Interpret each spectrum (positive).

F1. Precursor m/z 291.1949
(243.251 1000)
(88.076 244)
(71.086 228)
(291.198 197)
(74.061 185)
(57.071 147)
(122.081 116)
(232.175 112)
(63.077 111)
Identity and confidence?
Fragments with one fitting formula: 88.076 C4H10NO+. It comes off at 24.5 min.

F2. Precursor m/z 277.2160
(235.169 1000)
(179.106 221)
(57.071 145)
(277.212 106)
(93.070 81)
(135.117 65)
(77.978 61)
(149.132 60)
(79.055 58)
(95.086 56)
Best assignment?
Likely formula C18H28O2 ([M+H]+, ion C18H29O2+). It comes off at 24.5 min.

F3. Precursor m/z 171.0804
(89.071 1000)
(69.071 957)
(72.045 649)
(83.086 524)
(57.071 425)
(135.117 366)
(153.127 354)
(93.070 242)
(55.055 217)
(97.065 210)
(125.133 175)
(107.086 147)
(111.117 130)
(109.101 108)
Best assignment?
Fragments with one fitting formula: 109.101 C8H13+, 107.086 C8H11+, 97.065 C6H9O+, 93.070 C7H9+. It comes off at 24.6 min.

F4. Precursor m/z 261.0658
(233.071 1000) C15H9N2O+ loss of CO
(261.065 562) C16H9N2O2+ precursor
(149.022 101)
(205.076 76) C14H9N2+ loss of C2O2
(243.211 70)
(225.965 64)
(67.031 54)
Which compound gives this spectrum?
Tentative composition C16H9N2O2+. (p = 0.67). It comes off at 24.9 min.
Chance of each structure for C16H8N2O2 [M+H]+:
2-(3-oxoindol-2-yl)indol-3-one, O=C1C(C2=Nc3ccccc3C2=O)=Nc2ccccc21, p=0.22
benzo[a]phenazine-1,2-dione, O=C1C=Cc2ccc3nc4ccccc4nc3c2C1=O, p=0.07
benzo[a]phenazine-3,4-dione, O=C1C=Cc2c(ccc3nc4ccccc4nc23)C1=O, p=0.06
other, p=0.65

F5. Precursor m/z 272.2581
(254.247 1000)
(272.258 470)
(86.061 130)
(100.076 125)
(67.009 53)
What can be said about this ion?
Likely formula C16H33NO2 ([M+H]+, ion C16H34NO2+). It comes off at 25.0 min.

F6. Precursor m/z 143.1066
(97.102 1000) C7H13+ loss of CH2O2
(55.055 511) C4H7+ loss of C4H8O2
(83.086 390) C6H11+ loss of C2H4O2
(59.050 360) C3H7O+ loss of C5H8O
(143.107 359) C8H15O2+ precursor
(125.096 254) C8H13O+ loss of H2O
(137.971 153)
(73.066 108) C4H9O+ loss of C4H6O
(69.071 103) C5H9+ loss of C3H6O2
(120.024 94)
(71.086 75) C5H11+ loss of C3H4O2
(57.071 73) C4H9+ loss of C4H6O2
(107.086 63) C8H11+ loss of 2 H2O
(119.960 60)
What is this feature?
Tentatively gamma-Octanolactone, CCCCC1CCC(=O)O1 or a related isomer (C8H14O2, [M+H]+). Likely class: Lactones. (p = 0.66). It comes off at 25.1 min.
Chance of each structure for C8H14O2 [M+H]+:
gamma-Octanolactone, CCCCC1CCC(=O)O1, p=0.49
CCCC1CCCC(=O)O1, p=0.17
other, p=0.34

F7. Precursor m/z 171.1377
(89.072 1000)
(69.071 916) C5H9+
(72.045 793)
(83.086 611) C6H11+ loss of C4H8O2
(135.117 262) C10H15+ loss of 2 H2O
(153.127 258) C10H17O+ loss of H2O
(55.055 251) C4H7+
(95.086 174) C7H11+ loss of C3H8O2
(97.065 147) C6H9O+ loss of C4H10O
(57.071 138) C4H9+
(111.117 134) C8H15+ loss of C2H4O2
(107.086 128) C8H11+ loss of C2H8O2
(93.070 116) C7H9+ loss of C3H10O2
(67.055 115) C5H7+
Identity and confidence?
Likely formula C10H18O2 ([M+H]+, ion C10H19O2+). (p = 0.97). It comes off at 25.2 min.
Chance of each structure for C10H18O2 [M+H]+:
3-hexenyl butyrate, CCC=CCCOC(=O)CCC, p=0.24
delta-Decalactone, CCCCCC1CCCC(=O)O1, p=0.10
Citronellic acid, CC(C)=CCCC(C)CC(=O)O, p=0.06
3Z-Hexenyl isobutyrate, CCC=CCCOC(=O)C(C)C, p=0.04
other, p=0.56

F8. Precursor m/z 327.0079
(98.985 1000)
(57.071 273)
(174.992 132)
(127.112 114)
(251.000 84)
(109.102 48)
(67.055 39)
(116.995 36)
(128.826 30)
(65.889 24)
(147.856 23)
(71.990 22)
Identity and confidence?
Ion formula C9H19Cl3O4P+; adduct and structure open. It comes off at 25.5 min.

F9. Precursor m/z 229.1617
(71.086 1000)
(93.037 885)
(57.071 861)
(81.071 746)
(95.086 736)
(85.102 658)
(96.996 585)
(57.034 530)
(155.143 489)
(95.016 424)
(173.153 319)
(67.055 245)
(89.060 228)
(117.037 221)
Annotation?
Fragments with one fitting formula: 95.086 C7H11+, 85.102 C6H13+, 81.071 C6H9+. It comes off at 25.8 min.

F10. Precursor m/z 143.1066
(97.102 1000) C7H13+ loss of CH2O2
(55.055 860) C4H7+ loss of C4H8O2
(83.086 651) C6H11+ loss of C2H4O2
(125.096 361) C8H13O+ loss of H2O
(137.971 302)
(55.935 176)
(120.024 146)
(69.071 144) C5H9+ loss of C3H6O2
(67.055 128) C5H7+ loss of C3H8O2
(107.086 120) C8H11+ loss of 2 H2O
(143.107 116) C8H15O2+ precursor
(57.071 114) C4H9+ loss of C4H6O2
(55.019 113) C3H3O+ loss of C5H12O
(79.055 109) C6H7+ loss of C2H8O2
Which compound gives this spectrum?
[M+H]+ of C8H14O2; best candidate, uncertain: gamma-Octanolactone, CCCCC1CCC(=O)O1. (p = 0.50). It comes off at 25.8 min.
Chance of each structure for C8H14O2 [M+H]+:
gamma-Octanolactone, CCCCC1CCC(=O)O1, p=0.50
CCCC1CCCC(=O)O1, p=0.17
other, p=0.33

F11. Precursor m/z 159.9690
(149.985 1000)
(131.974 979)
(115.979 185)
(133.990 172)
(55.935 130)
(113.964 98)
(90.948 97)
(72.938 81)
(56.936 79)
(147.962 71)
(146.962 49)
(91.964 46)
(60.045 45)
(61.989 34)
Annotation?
Reads as inorganic or metal-containing ion. (p = 0.80). It comes off at 25.9 min.

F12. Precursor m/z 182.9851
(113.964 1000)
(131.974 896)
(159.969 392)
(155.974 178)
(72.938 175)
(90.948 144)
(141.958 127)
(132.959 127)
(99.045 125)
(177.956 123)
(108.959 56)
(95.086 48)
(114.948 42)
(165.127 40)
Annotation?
Reads as inorganic or metal-containing ion. (p = 0.80). It comes off at 25.9 min.

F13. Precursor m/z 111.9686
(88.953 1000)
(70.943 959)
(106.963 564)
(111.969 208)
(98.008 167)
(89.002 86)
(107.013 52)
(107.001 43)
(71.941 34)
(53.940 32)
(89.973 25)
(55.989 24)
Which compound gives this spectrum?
Reads as inorganic or metal-containing ion. (p = 0.80). It comes off at 25.9 min.

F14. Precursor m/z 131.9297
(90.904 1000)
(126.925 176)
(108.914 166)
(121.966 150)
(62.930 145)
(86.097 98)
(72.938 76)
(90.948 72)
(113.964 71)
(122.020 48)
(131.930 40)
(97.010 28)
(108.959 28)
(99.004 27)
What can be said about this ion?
Likely iron adduct ion: FeC2H3NCl+. (p = 0.97). It comes off at 25.9 min.

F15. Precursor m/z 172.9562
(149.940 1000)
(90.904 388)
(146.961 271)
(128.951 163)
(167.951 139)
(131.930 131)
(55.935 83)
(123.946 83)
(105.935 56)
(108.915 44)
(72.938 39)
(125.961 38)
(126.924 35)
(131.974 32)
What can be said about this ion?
Reads as inorganic or metal-containing ion. (p = 0.80). It comes off at 25.9 min.

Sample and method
Acquired on: Q Exactive
Study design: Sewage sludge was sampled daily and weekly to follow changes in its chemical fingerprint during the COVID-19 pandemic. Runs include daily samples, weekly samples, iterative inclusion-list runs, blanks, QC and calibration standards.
Material: sewage sludge
Method: iterative inclusion list acquisition
Study: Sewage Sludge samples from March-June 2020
